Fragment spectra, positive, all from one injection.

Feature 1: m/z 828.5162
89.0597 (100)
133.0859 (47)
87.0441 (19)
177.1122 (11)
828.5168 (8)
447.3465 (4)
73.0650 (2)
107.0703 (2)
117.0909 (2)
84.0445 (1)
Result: [M+NH4]+ of C36H74O19; best candidate, uncertain: OCCOCCOCCOCCOCCOCCOCCOCCOCCOCCOCCOCCOCCOCCOCCOCCOCCOCCO. Class: Organooxygen compounds. Estimated probability 0.69. RT = 166 s.
Structure candidates for C36H74O19 [M+NH4]+, most likely first: 69% OCCOCCOCCOCCOCCOCCOCCOCCOCCOCCOCCOCCOCCOCCOCCOCCOCCOCCO; 31% something else
Peak formulas, by exact mass: 828.5168 C36H78NO19+ precursor; 447.3465 C28H47O4+; 177.1122 C8H17O4+; 133.0859 C6H13O3+; 89.0597 C4H9O2+; 87.0441 C4H7O2+

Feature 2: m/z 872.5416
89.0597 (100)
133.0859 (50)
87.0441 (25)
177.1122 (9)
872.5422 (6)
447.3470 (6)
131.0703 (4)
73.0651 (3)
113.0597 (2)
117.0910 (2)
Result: [M+NH4]+ of C38H78O20, probably OCCOCCOCCOCCOCCOCCOCCOCCOCCOCCOCCOCCOCCOCCOCCOCCOCCOCCOCCO. Estimated probability 0.73. RT = 167 s.
Structure candidates for C38H78O20 [M+NH4]+, most likely first: 73% OCCOCCOCCOCCOCCOCCOCCOCCOCCOCCOCCOCCOCCOCCOCCOCCOCCOCCOCCO; 27% something else
Peak formulas, by exact mass: 872.5422 C38H82NO20+ precursor; 447.3470 C28H47O4+; 177.1122 C8H17O4+; 133.0859 C6H13O3+; 89.0597 C4H9O2+; 87.0441 C4H7O2+

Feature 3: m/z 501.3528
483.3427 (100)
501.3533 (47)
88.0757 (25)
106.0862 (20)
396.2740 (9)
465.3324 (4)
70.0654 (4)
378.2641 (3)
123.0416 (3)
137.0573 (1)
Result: Best ion formula, uncertain: C26H49N2O7+. Estimated probability 0.82. RT = 197 s.
Peak formulas, by exact mass: 501.3533 C26H49N2O7+ precursor; 483.3427 C26H47N2O6+; 465.3324 C26H45N2O5+; 396.2740 C22H38NO5+; 106.0862 C4H12NO2+; 88.0757 C4H10NO+

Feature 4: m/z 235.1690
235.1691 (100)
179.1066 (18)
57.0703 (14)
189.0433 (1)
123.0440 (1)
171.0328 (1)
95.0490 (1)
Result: [M+H]+ of C15H22O2, probably 3,5-Ditert-butyl-4-hydroxybenzaldehyde, CC(C)(C)c1cc(C=O)cc(C(C)(C)C)c1O. Estimated probability 0.76. RT = 198 s.
Structure candidates for C15H22O2 [M+H]+, most likely first: 76% 3,5-Ditert-butyl-4-hydroxybenzaldehyde, CC(C)(C)c1cc(C=O)cc(C(C)(C)C)c1O; 6% 3,5-Di-tert-butylsalicylaldehyde, CC(C)(C)c1cc(C=O)c(O)c(C(C)(C)C)c1; 18% something else
Peak formulas, by exact mass: 235.1691 C15H23O2+ precursor; 179.1066 C11H15O2+; 123.0440 C7H7O2+; 57.0703 C4H9+

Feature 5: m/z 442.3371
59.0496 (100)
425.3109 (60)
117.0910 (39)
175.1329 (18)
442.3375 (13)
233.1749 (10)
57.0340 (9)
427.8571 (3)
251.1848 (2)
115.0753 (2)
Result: [M+NH4]+ of C21H44O8, probably PPG (7), CC(O)COC(C)COC(C)COC(C)COC(C)COC(C)COC(C)CO. Estimated probability 0.83. RT = 204 s.
Structure candidates for C21H44O8 [M+NH4]+, most likely first: 83% PPG (7), CC(O)COC(C)COC(C)COC(C)COC(C)COC(C)COC(C)CO; 3% CC(O)COCC(C)OCC(C)OCC(C)OCC(C)OCC(C)OCC(C)O; 14% something else
Peak formulas, by exact mass: 442.3375 C21H48NO8+ precursor; 425.3109 C21H45O8+; 233.1749 C12H25O4+; 175.1329 C9H19O3+; 117.0910 C6H13O2+; 59.0496 C3H7O+; 57.0340 C3H5O+

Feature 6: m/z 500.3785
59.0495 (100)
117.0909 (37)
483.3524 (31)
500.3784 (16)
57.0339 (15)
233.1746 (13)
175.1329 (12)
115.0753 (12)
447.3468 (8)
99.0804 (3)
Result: [M+NH4]+ of C24H50O9, probably PPG (8), CC(O)COC(C)COC(C)COC(C)COC(C)COC(C)COC(C)COC(C)CO. Estimated probability 0.70. RT = 234 s.
Structure candidates for C24H50O9 [M+NH4]+, most likely first: 70% PPG (8), CC(O)COC(C)COC(C)COC(C)COC(C)COC(C)COC(C)COC(C)CO; 6% CC(O)COC(C)COC(C)COC(C)COCC(C)OCC(C)OCC(C)OCC(C)O; 24% something else
Peak formulas, by exact mass: 500.3784 C24H54NO9+ precursor; 483.3524 C24H51O9+; 233.1746 C12H25O4+; 175.1329 C9H19O3+; 117.0909 C6H13O2+; 115.0753 C6H11O2+; 59.0495 C3H7O+; 57.0339 C3H5O+

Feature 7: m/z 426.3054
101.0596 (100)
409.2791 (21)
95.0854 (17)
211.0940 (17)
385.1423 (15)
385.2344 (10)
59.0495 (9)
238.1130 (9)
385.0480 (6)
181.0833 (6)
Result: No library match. Formula candidates: C20H44NO8+ (38% of fragment height). Losses from the precursor: NH3 to 409.2791. Small ions: 101.0596 C5H9O2+, 95.0854 C7H11+, 59.0495 C3H7O+. RT = 235 s

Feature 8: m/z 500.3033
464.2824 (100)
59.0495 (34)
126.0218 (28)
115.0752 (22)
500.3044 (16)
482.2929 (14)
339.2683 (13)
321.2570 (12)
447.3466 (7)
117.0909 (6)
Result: [M+H]+ of C26H45NO6S; best candidate, uncertain: Taurodeoxycholic acid, CC(CCC(=O)NCCS(=O)(=O)O)C1CCC2C3CCC4CC(O)CCC4(C)C3CC(O)C12C. Class: Steroids and steroid derivatives. Estimated probability 0.69. RT = 239 s.
Structure candidates for C26H45NO6S [M+H]+, most likely first: 69% Taurodeoxycholic acid, CC(CCC(=O)NCCS(=O)(=O)O)C1CCC2C3CCC4CC(O)CCC4(C)C3CC(O)C12C; 4% CC(CCC(=O)NCCS(=O)(=O)O)C1CCC2C1C(C)CC1C2C(O)CC2CC(O)CCC21C; 3% Taurochenodeoxycholic acid, CC(CCC(=O)NCCS(=O)(=O)O)C1CCC2C3C(O)CC4CC(O)CCC4(C)C3CCC12C; 24% something else
Peak formulas, by exact mass: 500.3044 C26H46NO6S+ precursor; 482.2929 C26H44NO5S+; 464.2824 C26H42NO4S+; 339.2683 C24H35O+; 321.2570 C24H33+; 126.0218 C2H8NO3S+; 117.0909 C6H13O2+; 115.0752 C6H11O2+; 59.0495 C3H7O+

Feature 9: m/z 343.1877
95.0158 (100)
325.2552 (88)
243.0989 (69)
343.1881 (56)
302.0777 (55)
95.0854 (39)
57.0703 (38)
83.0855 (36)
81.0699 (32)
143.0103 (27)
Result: Best ion formula, uncertain: C14H32O7P+. Estimated probability 0.59. RT = 241 s.
Structure candidates for C14H31O7P [M+H]+, most likely first: 30% bis(2-butoxyethyl) 2-hydroxyethyl phosphate, CCCCOCCOP(=O)(OCCO)OCCOCCCC; 3% CCCCOCCOCCOP(=O)(O)OCCOCCCC (in silico); 67% something else
Peak formulas, by exact mass: 343.1881 C14H32O7P+ precursor; 243.0989 C8H20O6P+; 143.0103 C2H8O5P+; 95.0854 C7H11+; 83.0855 C6H11+; 81.0699 C6H9+; 57.0703 C4H9+

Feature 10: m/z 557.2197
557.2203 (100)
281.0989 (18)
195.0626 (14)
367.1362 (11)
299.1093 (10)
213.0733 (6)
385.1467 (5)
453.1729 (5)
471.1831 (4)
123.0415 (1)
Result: [M+Na]+ of C24H38O13, probably CC(O)CC(=O)OC(C)CC(=O)OC(C)CC(=O)OC(C)CC(=O)OC(C)CC(=O)OC(C)CC(=O)O. Estimated probability 0.79. RT = 243 s.
Structure candidates for C24H38O13 [M+Na]+, most likely first: 79% CC(O)CC(=O)OC(C)CC(=O)OC(C)CC(=O)OC(C)CC(=O)OC(C)CC(=O)OC(C)CC(=O)O; 21% something else
Peak formulas, by exact mass: 557.2203 C24H38NaO13+ precursor; 471.1831 C20H32NaO11+; 453.1729 C20H30NaO10+; 385.1467 C16H26NaO9+; 367.1362 C16H24NaO8+; 299.1093 C12H20NaO7+; 281.0989 C12H18NaO6+; 213.0733 C8H14NaO5+; 195.0626 C8H12NaO4+; 123.0415 C5H8NaO2+

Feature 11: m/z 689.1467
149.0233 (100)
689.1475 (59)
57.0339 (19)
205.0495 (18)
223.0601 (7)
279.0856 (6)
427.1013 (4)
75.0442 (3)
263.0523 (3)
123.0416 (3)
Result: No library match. Formula candidates: C33H30NaO15+ (91% of fragment height). The first would be C33H30O15 as [M+Na]+. Under C33H30NaO15+: peaks explained: 279.0856 C14H15O6+, 223.0601 C11H11O5+, 205.0495 C11H9O4+, 149.0233 C8H5O3+, 57.0339 C3H5O+. RT = 243 s

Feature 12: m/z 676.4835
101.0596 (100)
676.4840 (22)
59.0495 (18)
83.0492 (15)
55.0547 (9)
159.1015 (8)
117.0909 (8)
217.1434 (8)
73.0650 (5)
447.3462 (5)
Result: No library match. Formula: undetermined. Small ions: 159.1015 C8H15O3+, 117.0909 C6H13O2+, 101.0596 C5H9O2+, 83.0492 C5H7O+, 73.0650 C4H9O+, 59.0495 C3H7O+, 55.0547 C4H7+. RT = 248 s

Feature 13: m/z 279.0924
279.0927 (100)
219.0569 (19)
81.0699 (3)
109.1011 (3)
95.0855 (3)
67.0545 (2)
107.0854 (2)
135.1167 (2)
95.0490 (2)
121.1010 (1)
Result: Ion formula C18H16OP+; adduct and structure open. RT = 248 s

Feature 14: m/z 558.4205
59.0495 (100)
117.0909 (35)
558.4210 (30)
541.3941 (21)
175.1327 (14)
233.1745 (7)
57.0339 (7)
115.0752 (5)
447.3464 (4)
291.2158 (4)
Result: [M+NH4]+ of C27H56O10, probably PPG (9), CC(O)COC(C)COC(C)COC(C)COC(C)COC(C)COC(C)COC(C)COC(C)CO. Class: Organooxygen compounds. Estimated probability 0.85. RT = 250 s.
Structure candidates for C27H56O10 [M+NH4]+, most likely first: 85% PPG (9), CC(O)COC(C)COC(C)COC(C)COC(C)COC(C)COC(C)COC(C)COC(C)CO; 15% something else
Peak formulas, by exact mass: 558.4210 C27H60NO10+ precursor; 541.3941 C27H57O10+; 233.1745 C12H25O4+; 175.1327 C9H19O3+; 117.0909 C6H13O2+; 115.0752 C6H11O2+; 59.0495 C3H7O+; 57.0339 C3H5O+

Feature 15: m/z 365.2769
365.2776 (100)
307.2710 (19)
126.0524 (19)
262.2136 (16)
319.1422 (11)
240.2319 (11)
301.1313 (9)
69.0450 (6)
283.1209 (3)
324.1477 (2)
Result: [M+Na]+ of C19H38N2O3; probably Lauramidopropyl betaine, CCCCCCCCCCCC(=O)NCCC[N+](C)(C)CC(=O)[O-] or a near isomer. Class: Carboxylic acids and derivatives. Estimated probability 0.90. RT = 253 s.
Structure candidates for C19H38N2O3 [M+Na]+, most likely first: 90% Lauramidopropyl betaine, CCCCCCCCCCCC(=O)NCCC[N+](C)(C)CC(=O)[O-]; 10% something else
Peak formulas, by exact mass: 365.2776 C19H38N2NaO3+ precursor; 307.2710 C17H36N2NaO+; 262.2136 C15H29NNaO+; 240.2319 C15H30NO+; 126.0524 C4H9NNaO2+; 69.0450 C3H5N2+

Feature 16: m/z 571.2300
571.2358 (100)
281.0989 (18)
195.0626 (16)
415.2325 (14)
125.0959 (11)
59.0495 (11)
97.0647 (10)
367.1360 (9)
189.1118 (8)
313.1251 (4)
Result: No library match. Formula: undetermined. Small ions: 125.0959 C8H13O+, 97.0647 C6H9O+, 59.0495 C3H7O+. RT = 258 s

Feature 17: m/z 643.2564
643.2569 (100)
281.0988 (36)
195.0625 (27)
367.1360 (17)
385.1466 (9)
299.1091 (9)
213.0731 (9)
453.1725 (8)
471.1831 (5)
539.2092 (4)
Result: [M+Na]+ of C28H44O15, probably CC(O)CC(=O)OC(C)CC(=O)OC(C)CC(=O)OC(C)CC(=O)OC(C)CC(=O)OC(C)CC(=O)OC(C)CC(=O)O. Estimated probability 0.80. RT = 262 s.
Structure candidates for C28H44O15 [M+Na]+, most likely first: 80% CC(O)CC(=O)OC(C)CC(=O)OC(C)CC(=O)OC(C)CC(=O)OC(C)CC(=O)OC(C)CC(=O)OC(C)CC(=O)O; 20% something else
Peak formulas, by exact mass: 643.2569 C28H44NaO15+ precursor; 539.2092 C24H36NaO12+; 471.1831 C20H32NaO11+; 453.1725 C20H30NaO10+; 385.1466 C16H26NaO9+; 367.1360 C16H24NaO8+; 299.1091 C12H20NaO7+; 281.0988 C12H18NaO6+; 213.0731 C8H14NaO5+; 195.0625 C8H12NaO4+

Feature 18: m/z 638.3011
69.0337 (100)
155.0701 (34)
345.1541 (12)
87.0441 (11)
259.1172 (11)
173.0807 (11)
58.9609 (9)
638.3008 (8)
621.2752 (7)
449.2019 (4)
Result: [M+NH4]+ of C28H44O15, probably CC(O)CC(=O)OC(C)CC(=O)OC(C)CC(=O)OC(C)CC(=O)OC(C)CC(=O)OC(C)CC(=O)OC(C)CC(=O)O. Estimated probability 0.75. RT = 263 s.
Structure candidates for C28H44O15 [M+NH4]+, most likely first: 75% CC(O)CC(=O)OC(C)CC(=O)OC(C)CC(=O)OC(C)CC(=O)OC(C)CC(=O)OC(C)CC(=O)OC(C)CC(=O)O; 25% something else
Peak formulas, by exact mass: 638.3008 C28H48NO15+ precursor; 621.2752 C28H45O15+; 449.2019 C20H33O11+; 345.1541 C16H25O8+; 259.1172 C12H19O6+; 173.0807 C8H13O4+; 155.0701 C8H11O3+; 87.0441 C4H7O2+; 69.0337 C4H5O+

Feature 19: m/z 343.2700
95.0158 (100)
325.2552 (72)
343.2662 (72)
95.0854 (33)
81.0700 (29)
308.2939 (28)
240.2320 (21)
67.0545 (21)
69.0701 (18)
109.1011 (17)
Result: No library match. Formula: undetermined. Small ions: 109.1011 C8H13+, 95.0854 C7H11+, 81.0700 C6H9+, 69.0701 C5H9+, 67.0545 C5H7+. RT = 266 s

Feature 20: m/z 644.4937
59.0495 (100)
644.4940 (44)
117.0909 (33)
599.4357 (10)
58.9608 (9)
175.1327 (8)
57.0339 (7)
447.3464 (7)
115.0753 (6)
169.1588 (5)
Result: [M+NH4]+ of C32H66O11; best candidate, uncertain: CCOC(C)COC(C)COC(C)COC(C)COC(C)COC(C)COC(C)COC(C)COC(C)COC(C)CO. Class: Organooxygen compounds. Estimated probability 0.61. RT = 268 s.
Structure candidates for C32H66O11 [M+NH4]+, most likely first: 61% CCOC(C)COC(C)COC(C)COC(C)COC(C)COC(C)COC(C)COC(C)COC(C)COC(C)CO; 39% something else
Peak formulas, by exact mass: 644.4940 C32H70NO11+ precursor; 599.4357 C30H63O11+; 175.1327 C9H19O3+; 169.1588 C11H21O+; 117.0909 C6H13O2+; 115.0753 C6H11O2+; 59.0495 C3H7O+; 57.0339 C3H5O+

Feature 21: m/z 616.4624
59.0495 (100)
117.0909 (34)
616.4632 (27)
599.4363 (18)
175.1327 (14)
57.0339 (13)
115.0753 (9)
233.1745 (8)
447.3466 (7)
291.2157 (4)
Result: [M+NH4]+ of C30H62O11, probably PPG (10), CC(O)COC(C)COC(C)COC(C)COC(C)COC(C)COC(C)COC(C)COC(C)COC(C)CO. Estimated probability 0.80. RT = 271 s.
Structure candidates for C30H62O11 [M+NH4]+, most likely first: 80% PPG (10), CC(O)COC(C)COC(C)COC(C)COC(C)COC(C)COC(C)COC(C)COC(C)COC(C)CO; 6% CC(O)COC(C)COC(C)COC(C)COC(C)COCC(C)OCC(C)OCC(C)OCC(C)OCC(C)O; 14% something else
Peak formulas, by exact mass: 616.4632 C30H66NO11+ precursor; 599.4363 C30H63O11+; 291.2157 C15H31O5+; 233.1745 C12H25O4+; 175.1327 C9H19O3+; 117.0909 C6H13O2+; 115.0753 C6H11O2+; 59.0495 C3H7O+; 57.0339 C3H5O+

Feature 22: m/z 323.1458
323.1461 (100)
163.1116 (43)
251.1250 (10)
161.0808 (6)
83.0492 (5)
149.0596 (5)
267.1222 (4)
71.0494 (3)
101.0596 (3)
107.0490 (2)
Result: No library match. Formula candidates: C15H24NaO6+ (90% of fragment height); C13H27N2O3S2+ (78% of fragment height). Small ions: 163.1116 C11H15O+, 161.0808 C7H13O4+, 107.0490 C7H7O+, 101.0596 C5H9O2+, 83.0492 C5H7O+, 71.0494 C4H7O+. RT = 274 s

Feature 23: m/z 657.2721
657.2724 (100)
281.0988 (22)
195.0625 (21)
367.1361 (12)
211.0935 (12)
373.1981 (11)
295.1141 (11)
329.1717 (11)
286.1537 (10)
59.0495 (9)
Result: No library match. Formula candidates: C29H46NaO15+ (95% of fragment height). Small ions: 59.0495 C3H7O+. RT = 276 s

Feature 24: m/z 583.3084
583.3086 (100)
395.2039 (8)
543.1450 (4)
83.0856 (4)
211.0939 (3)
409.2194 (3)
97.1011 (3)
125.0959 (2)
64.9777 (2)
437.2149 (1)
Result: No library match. Formula: undetermined. Small ions: 125.0959 C8H13O+, 97.1011 C7H13+, 83.0856 C6H11+. RT = 277 s

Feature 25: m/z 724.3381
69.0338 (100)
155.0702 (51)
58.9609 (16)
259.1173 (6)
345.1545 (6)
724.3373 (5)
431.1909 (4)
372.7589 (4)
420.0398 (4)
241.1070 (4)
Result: Ion C32H54NO17+, likely [M+NH4]+ of C32H50O17; structure open. Estimated probability 0.89. RT = 281 s.
Structure candidates for C32H50O17 [M+NH4]+, most likely first: 23% CC(O)CC(=O)OC(C)CC(=O)OC(C)CC(=O)OC(C)CC(=O)OC(C)CC(=O)OC(C)CC(=O)OC(C)CC(=O)OC(C)CC(=O)O (in silico); 77% something else
Peak formulas, by exact mass: 724.3373 C32H54NO17+ precursor; 431.1909 C20H31O10+; 345.1545 C16H25O8+; 259.1173 C12H19O6+; 155.0702 C8H11O3+; 69.0338 C4H5O+

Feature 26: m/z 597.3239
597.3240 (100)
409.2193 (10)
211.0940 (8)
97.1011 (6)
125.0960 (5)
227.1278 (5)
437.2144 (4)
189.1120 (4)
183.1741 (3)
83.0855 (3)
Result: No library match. Formula: undetermined. Small ions: 125.0960 C8H13O+, 97.1011 C7H13+, 83.0855 C6H11+. RT = 287 s

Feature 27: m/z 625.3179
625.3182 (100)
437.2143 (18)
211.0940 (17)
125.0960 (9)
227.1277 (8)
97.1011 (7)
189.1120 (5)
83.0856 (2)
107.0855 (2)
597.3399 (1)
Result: Best ion formula, uncertain: C30H50NaO12+. RT = 291 s.
Peak formulas, by exact mass: 625.3182 C30H50NaO12+ precursor; 437.2143 C21H34NaO8+; 227.1277 C12H19O4+; 211.0940 C9H16NaO4+; 189.1120 C9H17O4+; 125.0960 C8H13O+; 107.0855 C8H11+; 97.1011 C7H13+; 83.0856 C6H11+

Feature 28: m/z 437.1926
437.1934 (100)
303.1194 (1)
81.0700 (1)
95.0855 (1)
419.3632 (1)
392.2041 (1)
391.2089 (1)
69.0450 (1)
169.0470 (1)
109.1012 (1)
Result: Best ion formula, uncertain: C24H30NaO6+. Estimated probability 0.74. RT = 291 s.
Peak formulas, by exact mass: 437.1934 C24H30NaO6+ precursor; 303.1194 C15H20NaO5+; 169.0470 C6H10NaO4+; 109.1012 C8H13+; 95.0855 C7H11+; 81.0700 C6H9+

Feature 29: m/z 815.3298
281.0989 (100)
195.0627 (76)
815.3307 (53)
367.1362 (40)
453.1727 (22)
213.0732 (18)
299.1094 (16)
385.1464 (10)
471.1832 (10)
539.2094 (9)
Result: [M+Na]+ of C36H56O19, probably CC(O)CC(=O)OC(C)CC(=O)OC(C)CC(=O)OC(C)CC(=O)OC(C)CC(=O)OC(C)CC(=O)OC(C)CC(=O)OC(C)CC(=O)OC(C)CC(=O)O. Estimated probability 0.79. RT = 292 s.
Structure candidates for C36H56O19 [M+Na]+, most likely first: 79% CC(O)CC(=O)OC(C)CC(=O)OC(C)CC(=O)OC(C)CC(=O)OC(C)CC(=O)OC(C)CC(=O)OC(C)CC(=O)OC(C)CC(=O)OC(C)CC(=O)O; 21% something else
Peak formulas, by exact mass: 815.3307 C36H56NaO19+ precursor; 471.1832 C20H32NaO11+; 453.1727 C20H30NaO10+; 385.1464 C16H26NaO9+; 367.1362 C16H24NaO8+; 299.1094 C12H20NaO7+; 281.0989 C12H18NaO6+; 213.0732 C8H14NaO5+; 195.0627 C8H12NaO4+

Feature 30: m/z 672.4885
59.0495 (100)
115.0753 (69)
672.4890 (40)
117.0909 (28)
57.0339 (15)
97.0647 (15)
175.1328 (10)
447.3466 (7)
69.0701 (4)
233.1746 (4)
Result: Ion C33H70NO12+, likely [M+NH4]+ of C33H66O12; structure open. Estimated probability 0.78. RT = 292 s.
Structure candidates, most likely first: 11% CC(O)COC(C)COC(C)COC(C)COC(C)COC(C)COC(C)COC(C)COC(C)COC(C)COCC1CO1 as [M+NH4]+ (in silico); 4% CC(O)COC(C)COC(C)COCCN(CCOCC(C)OCC(C)OCC(C)O)CCOC(C)COC(C)COC(C)CO as [M+H]+; 85% something else
Peak formulas, by exact mass: 672.4890 C33H70NO12+ precursor; 175.1328 C9H19O3+; 117.0909 C6H13O2+; 115.0753 C6H11O2+; 97.0647 C6H9O+; 69.0701 C5H9+; 59.0495 C3H7O+; 57.0339 C3H5O+

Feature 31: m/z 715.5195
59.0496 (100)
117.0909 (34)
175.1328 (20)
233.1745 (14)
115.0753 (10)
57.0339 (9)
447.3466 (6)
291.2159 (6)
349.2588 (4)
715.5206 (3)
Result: [M+H]+ of C36H74O13, probably PPG (12), CC(O)COC(C)COC(C)COC(C)COC(C)COC(C)COC(C)COC(C)COC(C)COC(C)COC(C)COC(C)CO. Estimated probability 0.85. RT = 297 s.
Structure candidates for C36H74O13 [M+H]+, most likely first: 85% PPG (12), CC(O)COC(C)COC(C)COC(C)COC(C)COC(C)COC(C)COC(C)COC(C)COC(C)COC(C)COC(C)CO; 15% something else
Peak formulas, by exact mass: 715.5206 C36H75O13+ precursor; 291.2159 C15H31O5+; 233.1745 C12H25O4+; 175.1328 C9H19O3+; 117.0909 C6H13O2+; 115.0753 C6H11O2+; 59.0496 C3H7O+; 57.0339 C3H5O+

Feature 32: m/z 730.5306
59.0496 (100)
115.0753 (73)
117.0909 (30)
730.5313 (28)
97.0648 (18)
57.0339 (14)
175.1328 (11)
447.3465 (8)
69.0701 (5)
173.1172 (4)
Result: Best ion formula, uncertain: C36H76NO13+. Estimated probability 0.67. RT = 302 s.
Structure candidates for C36H72O13 [M+NH4]+, most likely first: 12% CC(O)COC(C)COC(C)COC(C)COC(C)COC(C)COC(C)COC(C)COC(C)COC(C)COC(C)COCC1CO1 (in silico); 88% something else
Peak formulas, by exact mass: 730.5313 C36H76NO13+ precursor; 175.1328 C9H19O3+; 173.1172 C9H17O3+; 117.0909 C6H13O2+; 115.0753 C6H11O2+; 97.0648 C6H9O+; 69.0701 C5H9+; 59.0496 C3H7O+; 57.0339 C3H5O+

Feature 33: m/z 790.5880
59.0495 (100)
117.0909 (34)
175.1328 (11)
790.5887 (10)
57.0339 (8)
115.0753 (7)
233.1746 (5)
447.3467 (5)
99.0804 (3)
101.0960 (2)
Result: [M+NH4]+ of C39H80O14, probably CC(O)COC(C)COC(C)COC(C)COC(C)COC(C)COC(C)COC(C)COC(C)COC(C)COC(C)COC(C)COC(C)CO. Class: Organooxygen compounds. Estimated probability 0.77. RT = 305 s.
Structure candidates for C39H80O14 [M+NH4]+, most likely first: 77% CC(O)COC(C)COC(C)COC(C)COC(C)COC(C)COC(C)COC(C)COC(C)COC(C)COC(C)COC(C)COC(C)CO; 23% something else
Peak formulas, by exact mass: 790.5887 C39H84NO14+ precursor; 233.1746 C12H25O4+; 175.1328 C9H19O3+; 117.0909 C6H13O2+; 115.0753 C6H11O2+; 59.0495 C3H7O+; 57.0339 C3H5O+

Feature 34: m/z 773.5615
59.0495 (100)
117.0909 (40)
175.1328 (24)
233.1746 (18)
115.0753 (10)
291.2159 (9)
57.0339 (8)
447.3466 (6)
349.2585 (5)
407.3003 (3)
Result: [M+H]+ of C39H80O14, probably CC(O)COC(C)COC(C)COC(C)COC(C)COC(C)COC(C)COC(C)COC(C)COC(C)COC(C)COC(C)COC(C)CO. Estimated probability 0.74. RT = 305 s.
Structure candidates for C39H80O14 [M+H]+, most likely first: 74% CC(O)COC(C)COC(C)COC(C)COC(C)COC(C)COC(C)COC(C)COC(C)COC(C)COC(C)COC(C)COC(C)CO; 26% something else
Peak formulas, by exact mass: 349.2585 C18H37O6+; 291.2159 C15H31O5+; 233.1746 C12H25O4+; 175.1328 C9H19O3+; 117.0909 C6H13O2+; 115.0753 C6H11O2+; 59.0495 C3H7O+; 57.0339 C3H5O+

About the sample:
Mass spectrometer: Q-Exactive
Sample: run type: blank
Title: Methylobacter Natural Product Discovery
Tags: Natural Products, Mass spectrometry, MS/MS, Discovery
MassIVE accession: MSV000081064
